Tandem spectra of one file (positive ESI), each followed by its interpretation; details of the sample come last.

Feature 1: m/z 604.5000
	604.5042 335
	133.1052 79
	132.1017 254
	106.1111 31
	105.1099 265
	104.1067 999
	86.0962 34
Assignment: Small ions: 132.1017 C6H14NO2+, 104.1067 C5H14NO+. Possible markers: 104.1067 (choline). No confident formula. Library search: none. Elutes at 20.6 min.

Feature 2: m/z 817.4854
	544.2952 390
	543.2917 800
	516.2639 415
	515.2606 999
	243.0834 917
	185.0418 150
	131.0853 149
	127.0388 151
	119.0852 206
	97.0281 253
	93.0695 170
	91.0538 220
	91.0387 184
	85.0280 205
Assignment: Small ions: 131.0853 C10H11+, 127.0388 C6H7O3+, 119.0852 C9H11+, 97.0281 C5H5O2+, 93.0695 C7H9+, 91.0538 C7H7+, 91.0387 C3H7O3+, 85.0280 C4H5O2+. Possible markers: 91.0538 (benzyl or tropylium). No confident formula. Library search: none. Elutes at 21.8 min.

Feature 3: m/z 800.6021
	765.4747 60
	742.3916 60
	678.8265 65
	549.2161 63
	542.0814 61
	423.7876 62
	421.7102 62
	342.1557 60
	207.0693 63
	132.1015 305 "C6H14NO2+"
	131.9337 69
	105.1103 104
	104.1066 999 "C5H14NO+"
	77.0453 64
Assignment: Best ion formula, uncertain: C48H82NO8+. Elutes at 20.8 min.

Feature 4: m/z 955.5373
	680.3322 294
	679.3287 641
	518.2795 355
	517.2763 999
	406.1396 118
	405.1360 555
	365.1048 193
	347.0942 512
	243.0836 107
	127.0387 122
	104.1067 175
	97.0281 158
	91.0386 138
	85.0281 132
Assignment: Small ions: 127.0387 C6H7O3+, 104.1067 C5H14NO+, 97.0281 C5H5O2+, 91.0386 C3H7O3+, 85.0281 C4H5O2+. Possible markers: 104.1067 (choline). No confident formula. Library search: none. Elutes at 21.2 min.

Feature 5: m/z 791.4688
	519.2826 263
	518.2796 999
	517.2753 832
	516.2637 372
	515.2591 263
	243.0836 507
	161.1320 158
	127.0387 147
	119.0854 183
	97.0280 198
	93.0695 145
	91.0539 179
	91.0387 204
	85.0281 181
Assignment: Small ions: 161.1320 C12H17+, 127.0387 C6H7O3+, 119.0854 C9H11+, 97.0280 C5H5O2+, 93.0695 C7H9+, 91.0539 C7H7+, 91.0387 C3H7O3+, 85.0281 C4H5O2+. Possible markers: 91.0539 (benzyl or tropylium). No confident formula. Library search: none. Elutes at 21.7 min.

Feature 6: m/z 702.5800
	702.5779 116 "precursor"
	178.1070 49
	133.1050 84
	132.1016 335 "C6H14NO2+"
	105.1099 249
	104.1067 999 "C5H14NO+"
	86.0961 55 "C5H12N+"
Assignment: Best ion formula, uncertain: C40H81NO6P+. Likely class: Glycerophospholipids. Elutes at 20.9 min.

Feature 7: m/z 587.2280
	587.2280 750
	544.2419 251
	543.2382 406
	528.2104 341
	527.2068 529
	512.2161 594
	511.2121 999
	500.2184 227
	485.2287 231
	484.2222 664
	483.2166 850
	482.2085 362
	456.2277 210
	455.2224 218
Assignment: Losses from the precursor: CO2 to 543.2382, C2H4O2 to 527.2068. No confident formula. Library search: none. Elutes at 21.3 min.

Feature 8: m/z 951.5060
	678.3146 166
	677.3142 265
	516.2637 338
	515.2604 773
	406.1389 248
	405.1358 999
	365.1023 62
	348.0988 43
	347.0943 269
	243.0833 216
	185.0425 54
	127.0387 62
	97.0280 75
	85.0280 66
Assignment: Small ions: 127.0387 C6H7O3+, 97.0280 C5H5O2+, 85.0280 C4H5O2+. No confident formula. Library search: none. Elutes at 20.8 min.

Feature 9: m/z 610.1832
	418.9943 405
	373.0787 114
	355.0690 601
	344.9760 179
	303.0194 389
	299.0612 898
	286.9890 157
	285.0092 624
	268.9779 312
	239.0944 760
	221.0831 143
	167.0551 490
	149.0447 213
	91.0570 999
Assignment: Likely siloxane background ion. Elutes at 22.3 min.

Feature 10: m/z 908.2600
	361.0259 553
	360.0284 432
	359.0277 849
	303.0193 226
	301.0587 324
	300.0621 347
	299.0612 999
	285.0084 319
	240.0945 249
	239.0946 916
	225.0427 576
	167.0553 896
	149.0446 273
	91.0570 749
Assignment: Likely siloxane background ion. Elutes at 20.8 min.

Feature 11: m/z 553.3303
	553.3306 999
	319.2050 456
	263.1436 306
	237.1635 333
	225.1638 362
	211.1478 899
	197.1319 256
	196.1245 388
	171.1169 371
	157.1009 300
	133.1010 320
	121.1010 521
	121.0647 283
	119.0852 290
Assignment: Ranked ion formulas (unconfirmed): C37H45O4+ (score 0.57, explains 91%). Top candidate: [M+H]+ of C37H44O4. If C37H45O4+: fragment formulas: 319.2050 C23H27O+, 237.1635 C18H21+, 225.1638 C17H21+, 211.1478 C16H19+, 197.1319 C15H17+, 171.1169 C13H15+, 157.1009 C12H13+, 133.1010 C10H13+, 121.1010 C9H13+, 121.0647 C8H9O+, 119.0852 C9H11+. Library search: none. Elutes at 20.6 min.

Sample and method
Mass spectrometer: LTQ Orbitrap Elite
Study design: Non-targeted LC-MS/MS of the exometabolome of an Ostreopsis dinoflagellate culture. Supernatant was extracted on PPL cartridges at pH 2 and pH 8 and compared with blanks and a palytoxin standard.
Run type: blank
Project: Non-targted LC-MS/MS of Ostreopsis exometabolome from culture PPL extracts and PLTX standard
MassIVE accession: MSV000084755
